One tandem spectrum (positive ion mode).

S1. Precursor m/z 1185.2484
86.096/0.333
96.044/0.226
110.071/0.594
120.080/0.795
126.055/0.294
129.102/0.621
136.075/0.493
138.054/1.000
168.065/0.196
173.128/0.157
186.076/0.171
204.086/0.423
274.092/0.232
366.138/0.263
Low-mass fragments fit 173.128 C8H17N2O2+, 168.065 C8H10NO3+, 138.054 C7H8NO2+, 136.075 C8H10NO+, 129.102 C6H13N2O+, 126.055 C6H8NO2+, 120.080 C8H10N+, 110.071 C5H8N3+, 96.044 C5H6NO+, 86.096 C5H12N+. Observed at 481 s. CE 35.

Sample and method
Sample origin: Homo sapiens
Acquired on: Thermo Orbitrap Fusion Lumos Tribrid
Time: day 28 after CAR T infusion
Material: bone marrow serum
Method: reversed-phase positive
Clinical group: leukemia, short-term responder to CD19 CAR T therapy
Treatment: CD19 CAR T cell therapy
Run details: sample source: Bone marrow serum
Title: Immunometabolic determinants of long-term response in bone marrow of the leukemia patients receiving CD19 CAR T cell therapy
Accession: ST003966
